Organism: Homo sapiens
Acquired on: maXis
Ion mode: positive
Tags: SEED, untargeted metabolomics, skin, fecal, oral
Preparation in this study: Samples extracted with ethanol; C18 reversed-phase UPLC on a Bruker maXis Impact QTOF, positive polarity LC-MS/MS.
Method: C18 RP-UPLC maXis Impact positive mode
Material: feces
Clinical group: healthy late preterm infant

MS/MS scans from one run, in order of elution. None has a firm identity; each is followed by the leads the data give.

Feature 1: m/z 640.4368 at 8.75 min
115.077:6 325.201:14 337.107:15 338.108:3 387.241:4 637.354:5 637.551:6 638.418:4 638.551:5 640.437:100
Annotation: Candidate ion formulas, none certain: C35H63NO7P+, score 0.15.

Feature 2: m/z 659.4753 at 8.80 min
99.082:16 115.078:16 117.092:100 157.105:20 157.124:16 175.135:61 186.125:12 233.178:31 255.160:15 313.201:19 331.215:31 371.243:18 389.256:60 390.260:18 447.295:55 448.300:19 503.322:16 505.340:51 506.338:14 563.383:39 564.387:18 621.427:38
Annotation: Unknown.

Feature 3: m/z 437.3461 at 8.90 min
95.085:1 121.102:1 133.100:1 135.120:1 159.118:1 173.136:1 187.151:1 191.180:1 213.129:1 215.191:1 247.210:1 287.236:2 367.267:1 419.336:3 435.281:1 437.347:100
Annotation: The ion is C30H45O2+. This scan alone may not settle the call. Confidence 0.97.
Structure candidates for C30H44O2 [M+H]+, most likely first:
  CC1CCC2(C)CCC3(C)C(=CC(=O)C4C5(C)C=CC(=O)C(C)(C)C5CCC43C)C2C1C (in silico), p=9%
  CC1(C)CCC2(C)CCC3(C)C(=CC(=O)C4C5(C)C=CC(=O)C(C)(C)C5CCC43C)C2C1 (in silico), p=8%
  not listed, p=83%
Fragment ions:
  95.085: C7H11+
  121.102: C9H13+
  133.100: C10H13+
  159.118: C12H15+
  187.151: C14H19+
  191.180: C14H23+
  213.129: C15H17O+
  287.236: C20H31O+ loss of C10H14O
  367.267: C25H35O2+ loss of C5H10
  419.336: C30H43O+ loss of H2O
  437.347: C30H45O2+ (precursor)

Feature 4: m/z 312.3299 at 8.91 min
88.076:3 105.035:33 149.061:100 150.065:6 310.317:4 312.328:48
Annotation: The ion is C20H42NO+. This scan alone may not settle the call. Much of the strong signal is not assigned to this ion.

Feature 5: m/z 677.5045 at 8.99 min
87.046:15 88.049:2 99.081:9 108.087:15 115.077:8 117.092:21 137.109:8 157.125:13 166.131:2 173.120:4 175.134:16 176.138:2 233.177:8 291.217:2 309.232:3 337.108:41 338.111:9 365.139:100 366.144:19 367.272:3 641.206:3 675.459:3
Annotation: Ion formula probably C37H70N2NaO7+. This scan alone may not settle the call.

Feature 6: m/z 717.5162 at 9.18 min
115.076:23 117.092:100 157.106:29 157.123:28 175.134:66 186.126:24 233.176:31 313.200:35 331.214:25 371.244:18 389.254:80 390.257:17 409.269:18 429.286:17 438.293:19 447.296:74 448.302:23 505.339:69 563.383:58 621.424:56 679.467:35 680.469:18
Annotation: No confident match or formula.

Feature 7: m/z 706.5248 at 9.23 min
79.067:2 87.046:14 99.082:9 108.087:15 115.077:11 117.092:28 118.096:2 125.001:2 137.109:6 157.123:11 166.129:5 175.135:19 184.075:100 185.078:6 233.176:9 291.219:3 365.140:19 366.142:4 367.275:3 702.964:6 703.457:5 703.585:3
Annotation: By mass alone: 137.109 C8H13N2+, 87.046 C4H7O2+.

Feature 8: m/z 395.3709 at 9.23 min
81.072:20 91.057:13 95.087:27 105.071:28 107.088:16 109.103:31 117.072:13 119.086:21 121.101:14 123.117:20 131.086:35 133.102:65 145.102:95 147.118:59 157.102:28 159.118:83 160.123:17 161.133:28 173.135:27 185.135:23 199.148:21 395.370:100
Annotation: Ion C29H47+, likely [M+H-2H2O]+ of C29H50O2; structure open. Confidence 0.90.
Fragment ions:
  81.072: C6H9+
  95.087: C7H11+
  105.071: C8H9+
  107.088: C8H11+
  109.103: C8H13+
  119.086: C9H11+
  121.101: C9H13+
  123.117: C9H15+
  131.086: C10H11+
  133.102: C10H13+
  145.102: C11H13+
  147.118: C11H15+
  157.102: C12H13+
  159.118: C12H15+
  161.133: C12H17+
  185.135: C14H17+
  199.148: C15H19+ loss of C14H28
  395.370: C29H47+ (precursor)
